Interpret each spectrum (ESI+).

MsmsSpectrum(spectrum=1, z="1+", pepmass=340.1759, m_z=np.array([60.0813, 85.0286, 105.0700, 133.0649, 151.0756, 161.0600, 164.0709, 179.0705, 281.1018, 340.1761]), int=np.array([0.107, 1.000, 0.155, 0.327, 0.079, 0.151, 0.385, 0.062, 0.067, 0.468]), ion=["C3H10N+", "C4H5O2+", "C8H9+", "C9H9O+", "C9H11O2+", "C10H9O2+", "C9H10NO2+", "C10H11O3+", "C14H17O6+", "C17H26NO6+ (precursor)"])
ID: A weak lead: CAR 10:4;O2, C17H25NO6, [M+H]+. Estimated probability 0.53. Observed at 127 s.

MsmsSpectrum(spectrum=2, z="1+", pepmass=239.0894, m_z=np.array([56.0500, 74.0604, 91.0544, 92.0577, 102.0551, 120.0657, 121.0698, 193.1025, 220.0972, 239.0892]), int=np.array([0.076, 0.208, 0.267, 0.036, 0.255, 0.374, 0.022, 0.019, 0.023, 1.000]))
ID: Composition C10H16NaO5+; not identified further. This ion alone may not settle the call. Observed at 127 s.

MsmsSpectrum(spectrum=3, z="1+", pepmass=407.2233, m_z=np.array([60.0813, 85.0286, 121.1014, 125.0963, 130.0864, 143.1068, 144.1020, 177.1640, 227.1282, 407.2216]), int=np.array([0.123, 1.000, 0.101, 0.224, 0.114, 0.072, 0.126, 0.307, 0.353, 0.726]), ion=["C3H10N+", "C4H5O2+", "C9H13+", "C8H13O+", "C6H12NO2+", "C8H15O2+", "C7H14NO2+", "C13H21+", "C12H19O4+", "C18H35N2O6S+ (precursor)"])
ID: Tentative composition C18H35N2O6S+. A better scan would help confirm this. Estimated probability 0.69. Observed at 128 s.
Ranked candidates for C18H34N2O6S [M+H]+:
CCCCCC(CC(=O)OC(CC(=O)[O-])C[N+](C)(C)C)SCC(N)C(=O)O (in silico), p=12%
not listed, p=88%

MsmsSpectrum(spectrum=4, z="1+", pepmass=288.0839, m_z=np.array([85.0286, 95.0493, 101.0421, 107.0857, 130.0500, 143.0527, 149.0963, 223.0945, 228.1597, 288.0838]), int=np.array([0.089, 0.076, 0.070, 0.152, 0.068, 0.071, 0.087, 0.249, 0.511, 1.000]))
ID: Tentative composition C13H15NNaO5+. This ion alone may not settle the call. Observed at 128 s.

MsmsSpectrum(spectrum=5, z="1+", pepmass=306.1367, m_z=np.array([81.0702, 93.0700, 95.0857, 109.1013, 120.9955, 123.1170, 133.1013, 138.0221, 151.1120, 169.1225]), int=np.array([0.138, 0.117, 0.331, 0.171, 0.317, 0.406, 0.093, 1.000, 0.351, 0.141]), ion=["C6H9+", "C7H9+", "C7H11+", "C8H13+", "C3H5O3S+", "C9H15+", "C10H13+", "C3H8NO3S+", "C10H15O+", "C10H17O2+"])
ID: Tentative composition C13H24NO5S+. A better scan would help confirm this. Estimated probability 0.76. Observed at 128 s.

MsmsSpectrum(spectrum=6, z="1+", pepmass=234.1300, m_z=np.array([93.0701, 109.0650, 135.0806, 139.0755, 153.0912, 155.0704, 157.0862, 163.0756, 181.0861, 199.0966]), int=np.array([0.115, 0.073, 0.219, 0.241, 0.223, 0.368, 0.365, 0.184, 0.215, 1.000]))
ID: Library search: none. No confident formula. Fragments with one fitting formula: 93.0701 C7H9+. Observed at 129 s.

MsmsSpectrum(spectrum=7, z="1+", pepmass=248.1859, m_z=np.array([60.0449, 84.0446, 91.0544, 129.0659, 130.0500, 136.0759, 194.1541, 212.1648, 230.1753, 248.1858]), int=np.array([0.693, 0.728, 1.000, 0.571, 0.342, 0.396, 0.343, 0.306, 0.436, 0.707]), ion=["C2H6NO+", "C4H6NO+", "C7H7+", "", "C5H8NO3+", "C8H10NO+", "C12H20NO+", "C12H22NO2+", "C12H24NO3+", "C12H26NO4+ (precursor)"])
ID: A weak lead: SPB 12:1;O4, C12H25NO4, [M+H]+. Estimated probability 0.56. Observed at 130 s.

MsmsSpectrum(spectrum=8, z="1+", pepmass=265.1158, m_z=np.array([84.0446, 91.0544, 95.0857, 119.0857, 129.0660, 130.0500, 136.0759, 137.0963, 147.0765, 165.0912]), int=np.array([0.222, 0.221, 0.100, 0.083, 0.100, 1.000, 0.115, 0.222, 0.092, 0.123]), ion=["C4H6NO+", "C7H7+", "C7H11+", "C9H11+", "C5H9N2O2+", "C5H8NO3+", "C8H10NO+", "C9H13O+", "C5H11N2O3+", "C10H13O2+"])
ID: Tentative composition C11H18N2NaO4+. This ion alone may not settle the call. Estimated probability 0.59. Observed at 130 s.

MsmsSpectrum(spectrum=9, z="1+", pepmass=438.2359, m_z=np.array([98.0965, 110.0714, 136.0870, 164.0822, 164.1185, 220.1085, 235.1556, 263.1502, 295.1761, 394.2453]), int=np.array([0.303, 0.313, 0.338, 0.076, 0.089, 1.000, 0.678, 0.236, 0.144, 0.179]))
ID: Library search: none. No confident formula. Mass differences fit CO2 to 394.2453, C8H13NO5 to 235.1556. Fragments with one fitting formula: 164.1185 C9H14N3+, 136.0870 C7H10N3+, 110.0714 C5H8N3+, 98.0965 C6H12N+. Often a marker: 110.0714 (histidine immonium); isomers are possible. Observed at 131 s.

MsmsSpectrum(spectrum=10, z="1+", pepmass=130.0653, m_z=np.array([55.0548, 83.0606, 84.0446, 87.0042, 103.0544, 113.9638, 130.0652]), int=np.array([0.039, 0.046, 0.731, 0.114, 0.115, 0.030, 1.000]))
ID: Composition C9H8N+; not identified further. This ion alone may not settle the call. Observed at 132 s.

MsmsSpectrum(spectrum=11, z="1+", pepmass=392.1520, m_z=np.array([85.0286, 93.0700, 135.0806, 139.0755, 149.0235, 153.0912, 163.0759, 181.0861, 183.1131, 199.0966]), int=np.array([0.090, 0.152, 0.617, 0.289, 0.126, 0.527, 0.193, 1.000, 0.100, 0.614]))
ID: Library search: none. No confident formula. Fragments with one fitting formula: 135.0806 C9H11O+, 93.0700 C7H9+, 85.0286 C4H5O2+. Observed at 132 s.

MsmsSpectrum(spectrum=12, z="1+", pepmass=237.0736, m_z=np.array([95.0856, 111.0054, 130.0652, 133.0650, 135.0804, 149.0577, 159.1171, 201.1276, 219.1381, 237.0735]), int=np.array([0.077, 0.221, 0.097, 0.104, 0.083, 0.137, 0.086, 0.075, 0.108, 1.000]), ion=["C7H11+", "C3H4NaO3+", "", "C9H9O+", "C9H11O+", "C7H10NaO2+", "", "", "", "C10H14NaO5+ (precursor)"])
ID: Tentative composition C10H14NaO5+. Estimated probability 0.55. Observed at 133 s.

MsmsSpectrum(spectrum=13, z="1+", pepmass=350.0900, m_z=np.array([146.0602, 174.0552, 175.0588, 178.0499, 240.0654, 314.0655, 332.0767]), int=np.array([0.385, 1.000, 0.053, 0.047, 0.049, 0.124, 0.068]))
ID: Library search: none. Tentative formulas, best first: C16H17ClN3O4+ (score 0.17, explains 82%). Observed at 135 s.

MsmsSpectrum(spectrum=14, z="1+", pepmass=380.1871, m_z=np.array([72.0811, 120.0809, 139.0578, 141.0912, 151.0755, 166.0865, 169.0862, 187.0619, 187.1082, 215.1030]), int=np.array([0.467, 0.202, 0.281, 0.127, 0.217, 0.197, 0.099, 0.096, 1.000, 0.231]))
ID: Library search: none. No confident formula. Fragments with one fitting formula: 141.0912 C8H13O2+, 120.0809 C8H10N+, 72.0811 C4H10N+. Often a marker: 120.0809 (phenylalanine immonium); isomers are possible. Observed at 135 s.

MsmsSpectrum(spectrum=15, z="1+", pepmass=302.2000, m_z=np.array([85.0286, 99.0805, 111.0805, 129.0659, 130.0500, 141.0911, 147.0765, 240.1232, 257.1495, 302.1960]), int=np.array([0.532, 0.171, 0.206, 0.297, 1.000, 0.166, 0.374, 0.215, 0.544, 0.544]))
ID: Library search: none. No confident formula. Fragments with one fitting formula: 111.0805 C7H11O+, 99.0805 C6H11O+, 85.0286 C4H5O2+. Observed at 135 s.

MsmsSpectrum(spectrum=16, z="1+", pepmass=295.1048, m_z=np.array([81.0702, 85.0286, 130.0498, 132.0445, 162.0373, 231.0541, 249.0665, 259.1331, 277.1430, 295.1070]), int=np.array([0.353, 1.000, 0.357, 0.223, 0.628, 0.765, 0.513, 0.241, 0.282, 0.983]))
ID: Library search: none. No confident formula. Fragments with one fitting formula: 130.0498 C5H8NO3+, 85.0286 C4H5O2+, 81.0702 C6H9+. Observed at 136 s.

MsmsSpectrum(spectrum=17, z="1+", pepmass=319.1650, m_z=np.array([60.0813, 85.0286, 130.0652, 144.1020, 176.0708, 260.0917, 319.1652]), int=np.array([0.176, 1.000, 0.847, 0.059, 0.303, 0.151, 0.770]), ion=["C3H10N+", "C4H5O2+", "C9H8N+", "C7H14NO2+", "C10H10NO2+", "C14H14NO4+", "C17H23N2O4+ (precursor)"])
ID: Tentatively C[N+](C)(C)CC(CC(=O)[O-])OC(=O)Cc1c[nH]c2ccccc12 (C17H22N2O4, [M+H]+). Class: Indoles and derivatives. Estimated probability 0.63. Observed at 136 s.
Ranked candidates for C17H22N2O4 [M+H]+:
C[N+](C)(C)CC(CC(=O)[O-])OC(=O)Cc1c[nH]c2ccccc12, p=63%
not listed, p=37%

MsmsSpectrum(spectrum=18, z="1+", pepmass=513.2908, m_z=np.array([83.0857, 84.0446, 111.0806, 128.1071, 129.0660, 130.0500, 147.0766, 240.1232, 257.1497, 269.1171]), int=np.array([0.142, 0.172, 0.202, 0.146, 0.302, 1.000, 0.429, 0.222, 0.760, 0.172]), ion=["C6H11+", "C4H6NO+", "C7H11O+", "C7H14NO+", "C5H9N2O2+", "C5H8NO3+", "C5H11N2O3+", "C12H18NO4+", "C12H21N2O4+", "C17H17O3+"])
ID: Tentative composition C24H41N4O8+. Estimated probability 0.89. Observed at 136 s.

MsmsSpectrum(spectrum=19, z="1+", pepmass=314.1962, m_z=np.array([60.0813, 85.0286, 93.0700, 109.0649, 111.0805, 129.0658, 130.0500, 153.0912, 231.0317, 314.1957]), int=np.array([0.131, 0.243, 0.241, 0.215, 0.676, 0.131, 0.313, 0.135, 0.227, 1.000]), ion=["C3H10N+", "C4H5O2+", "C7H9+", "C7H9O+", "C7H11O+", "", "C5H8NO3+", "C9H13O2+", "", "C16H28NO5+ (precursor)"])
ID: Tentative composition C16H28NO5+. Estimated probability 0.64. Observed at 137 s.

MsmsSpectrum(spectrum=20, z="1+", pepmass=219.1224, m_z=np.array([56.0500, 95.0856, 109.1013, 119.0856, 137.0962, 147.0805, 155.1068, 165.0912, 183.1018, 201.1121]), int=np.array([0.422, 0.324, 0.192, 0.740, 1.000, 0.124, 0.149, 0.402, 0.149, 0.225]), ion=["", "C7H11+", "C8H13+", "C9H11+", "C9H13O+", "C10H11O+", "C9H15O2+", "C10H13O2+", "C10H15O3+", "C10H17O4+"])
ID: [M+H]+ of C10H18O5; a weak lead is 4-hydroxydecanedioic acid, O=C(O)CCCCCC(O)CCC(=O)O or something close to it. Class: Hydroxy acids and derivatives. Estimated probability 0.68. Observed at 137 s.
Ranked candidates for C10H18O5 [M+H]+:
Hydroxysebacic acid, O=C(O)CCCCCCC(O)CC(=O)O, p=30%
4-hydroxydecanedioic acid, O=C(O)CCCCCC(O)CCC(=O)O, p=5%
5-Hydroxysebacate, O=C(O)CCCCC(O)CCCC(=O)O, p=5%
2-Hydroxydecanedioic acid, O=C(O)CCCCCCCC(O)C(=O)O, p=3%
not listed, p=57%

MsmsSpectrum(spectrum=21, z="1+", pepmass=422.2021, m_z=np.array([81.0701, 93.0700, 105.0700, 119.0857, 131.0857, 133.1013, 147.1170, 175.1120, 193.1225, 211.1326]), int=np.array([0.225, 0.288, 0.269, 0.205, 0.218, 0.703, 0.868, 0.731, 1.000, 0.284]), ion=["C6H9+", "C7H9+", "C8H9+", "C9H11+", "C10H11+", "C10H13+", "C11H15+", "C12H15O+", "C12H17O2+", "C12H19O3+"])
ID: Ion C18H32NO10+, likely [M+NH4]+ of C18H28O10; structure open. Estimated probability 0.80. Observed at 138 s.

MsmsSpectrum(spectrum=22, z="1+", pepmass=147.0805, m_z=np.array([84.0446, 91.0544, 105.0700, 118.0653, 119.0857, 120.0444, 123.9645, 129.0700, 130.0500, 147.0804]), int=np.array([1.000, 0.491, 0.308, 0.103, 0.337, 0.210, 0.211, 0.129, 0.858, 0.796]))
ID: Composition C10H11O+; not identified further. Observed at 138 s.

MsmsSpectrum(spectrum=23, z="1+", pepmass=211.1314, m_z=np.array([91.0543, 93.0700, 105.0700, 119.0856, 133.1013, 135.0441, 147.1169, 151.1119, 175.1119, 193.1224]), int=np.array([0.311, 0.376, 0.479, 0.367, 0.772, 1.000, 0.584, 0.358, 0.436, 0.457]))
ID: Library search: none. No confident formula. Fragments with one fitting formula: 151.1119 C10H15O+, 147.1169 C11H15+, 133.1013 C10H13+, 119.0856 C9H11+, 105.0700 C8H9+, 93.0700 C7H9+, 91.0543 C7H7+. Often a marker: 91.0543 (benzyl or tropylium); isomers are possible. Observed at 138 s.

MsmsSpectrum(spectrum=24, z="1+", pepmass=376.2322, m_z=np.array([60.0813, 85.0286, 109.1013, 133.1012, 144.1021, 145.0497, 151.1119, 162.1127, 179.1068, 376.2324]), int=np.array([0.198, 1.000, 0.154, 0.090, 0.078, 0.131, 0.261, 0.394, 0.303, 0.798]), ion=["C3H10N+", "C4H5O2+", "C8H13+", "C10H13+", "C7H14NO2+", "C6H9O4+", "C10H15O+", "C7H16NO3+", "C11H15O2+", "C18H34NO7+ (precursor)"])
ID: A weak lead: CAR 11:1;O3, C18H33NO7, [M+H]+. Estimated probability 0.53. Observed at 139 s.

MsmsSpectrum(spectrum=25, z="1+", pepmass=125.0962, m_z=np.array([55.0548, 69.0703, 79.0545, 81.0145, 81.0701, 83.0494, 84.9599, 97.1014, 102.9704, 125.0963]), int=np.array([0.366, 0.161, 0.317, 0.120, 0.314, 0.134, 0.502, 0.158, 0.106, 1.000]), ion=["C4H7+", "C5H9+", "C6H7+", "", "C6H9+", "C5H7O+", "", "C7H13+", "", "C8H13O+ (precursor)"])
ID: Composition C8H13O+; not identified further. Estimated probability 1.00. Observed at 139 s.

MsmsSpectrum(spectrum=26, z="1+", pepmass=393.1403, m_z=np.array([69.0339, 99.0442, 135.0805, 153.0912, 163.0756, 181.0861, 199.0966, 199.1445, 259.0826, 393.1409]), int=np.array([0.141, 0.172, 0.277, 0.109, 0.395, 0.365, 0.299, 0.141, 0.957, 1.000]), ion=["C4H5O+", "C5H7O2+", "C9H11O+", "C9H13O2+", "C10H11O2+", "C10H13O3+", "C10H15O4+", "", "", "C17H21N4O7+ (precursor)"])
ID: Ion C17H21N4O7+, likely [M+H]+ of C17H20N4O7; structure open. Class: Pteridines and derivatives. Estimated probability 0.78. Observed at 140 s.
Ranked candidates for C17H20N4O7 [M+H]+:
Cc1cc2nc3c(=O)[nH]c(=O)nc-3n(CC(O)C(O)C(O)CO)c2cc1CO, p=6%
Riboflavol, Cc1cc2nc3c(=O)n(O)c(=O)nc-3n(CC(O)C(O)C(O)CO)c2cc1C, p=5%
Cc1cc2c(nc3c(=O)[nH]c(=O)nc-3n2CC(O)C(O)C(O)CO)c(O)c1C (in silico), p=3%
not listed, p=86%

MsmsSpectrum(spectrum=27, z="1+", pepmass=291.1300, m_z=np.array([81.0702, 107.0858, 123.0529, 149.0965, 151.0483, 152.0322, 169.0588, 191.1069, 274.1048, 291.1315]), int=np.array([0.054, 0.047, 0.059, 0.050, 0.099, 0.115, 0.130, 0.050, 0.151, 1.000]), ion=["C6H9+", "C8H11+", "C4H8N2NaO+", "C10H13O+", "C5H8N2NaO2+", "C5H7NNaO3+", "C5H10N2NaO3+", "C12H15O2+", "C13H17NNaO4+", "C13H20N2NaO4+ (precursor)"])
ID: Ion C13H20N2NaO4+, likely [M+Na]+ of C13H20N2O4; structure open. Estimated probability 0.81. Observed at 141 s.

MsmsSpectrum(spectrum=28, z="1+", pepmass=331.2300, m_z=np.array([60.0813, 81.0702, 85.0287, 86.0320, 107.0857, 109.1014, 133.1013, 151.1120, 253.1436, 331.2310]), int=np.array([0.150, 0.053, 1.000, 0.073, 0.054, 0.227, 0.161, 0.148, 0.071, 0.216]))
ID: A weak lead: CAR 10:1;O, C17H31NO5, [M+H]+. What was isolated is the M+1 isotope of that ion. Estimated probability 0.50. Observed at 143 s.

MsmsSpectrum(spectrum=29, z="1+", pepmass=383.1300, m_z=np.array([97.1014, 114.0664, 125.0963, 143.1069, 171.1020, 189.1122, 207.0997, 208.1032, 383.1297]), int=np.array([0.055, 0.261, 0.058, 0.106, 0.058, 0.145, 1.000, 0.047, 0.053]), ion=["C7H13+", "", "C8H13O+", "C8H15O2+", "C9H15O3+", "C9H17O4+", "C10H16NaO3+", "", "C16H24NaO9+ (precursor)"])
ID: Ion C16H24NaO9+, likely [M+Na]+ of C16H24O9; structure open. Estimated probability 0.75. Observed at 143 s.

MsmsSpectrum(spectrum=30, z="1+", pepmass=245.1375, m_z=np.array([81.0702, 121.1014, 135.1170, 145.1014, 163.1121, 173.0964, 181.1225, 191.1069, 227.1279, 245.1379]), int=np.array([0.299, 1.000, 0.292, 0.434, 0.764, 0.300, 0.331, 0.761, 0.440, 0.486]), ion=["C6H9+", "C9H13+", "C10H15+", "C11H13+", "C11H15O+", "C12H13O+", "C11H17O2+", "C12H15O2+", "C12H19O4+", "C12H21O5+ (precursor)"])
ID: Ion C12H21O5+, likely [M+H]+ of C12H20O5; structure open. Estimated probability 0.74. Observed at 144 s.

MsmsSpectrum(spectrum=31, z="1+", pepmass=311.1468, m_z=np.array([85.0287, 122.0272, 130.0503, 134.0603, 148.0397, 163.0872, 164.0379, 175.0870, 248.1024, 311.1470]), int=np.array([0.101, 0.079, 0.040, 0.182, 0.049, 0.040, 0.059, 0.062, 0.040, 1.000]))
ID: Tentative composition C14H24NaO6+. A better scan would help confirm this. Observed at 144 s.

MsmsSpectrum(spectrum=32, z="1+", pepmass=360.2127, m_z=np.array([86.0967, 132.1021, 149.0965, 155.1181, 183.1136, 184.0974, 201.1237, 202.1273, 229.1187]), int=np.array([0.766, 0.077, 0.052, 0.070, 0.075, 0.047, 1.000, 0.042, 0.183]), ion=["C5H12N+", "C6H14NO2+", "C10H13O+", "C8H15N2O+", "C9H15N2O2+", "C9H14NO3+", "C9H17N2O3+", "", "C10H17N2O4+"])
ID: [M+H]+ of C16H29N3O6; a weak lead is Asp-Ile-Ile, CCC(C)C(NC(=O)C(NC(=O)C(N)CC(=O)O)C(C)CC)C(=O)O or something close to it. Estimated probability 0.51. Observed at 145 s.

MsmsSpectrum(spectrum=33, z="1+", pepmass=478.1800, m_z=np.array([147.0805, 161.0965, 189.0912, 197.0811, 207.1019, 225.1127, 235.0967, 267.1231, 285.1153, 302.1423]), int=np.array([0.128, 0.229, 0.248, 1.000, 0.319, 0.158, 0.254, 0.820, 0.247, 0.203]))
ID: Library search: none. Tentative formulas, best first: C26H28N3O4S+ (score 0.13, explains 100%). Observed at 145 s.

MsmsSpectrum(spectrum=34, z="1+", pepmass=466.2280, m_z=np.array([121.0652, 122.0273, 173.1328, 201.1277, 219.1387, 237.1489, 255.1599, 327.1956, 345.2069, 449.2001]), int=np.array([0.225, 0.368, 0.255, 0.248, 0.912, 0.421, 0.356, 0.277, 1.000, 0.224]), ion=["C8H9O+", "C3H8NO2S+", "C13H17+", "C14H17O+", "C14H19O2+", "C14H21O3+", "C14H23O4+", "C21H27O3+", "C21H29O4+", "C24H33O6S+"])
ID: Ion C24H36NO6S+, likely [M+H]+ of C24H35NO6S; structure open. A better scan would help confirm this. Estimated probability 0.75. Observed at 146 s.

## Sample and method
Sample origin: Homo sapiens
Acquired on: Q Exactive
Study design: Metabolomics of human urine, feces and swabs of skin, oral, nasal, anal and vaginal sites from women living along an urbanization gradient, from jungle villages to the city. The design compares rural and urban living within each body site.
Method: C18 positive ESI, Q Exactive
Material: urine
Extract: methanol
Clinical group: healthy
Dataset: Amerindians UrbanizationGradient
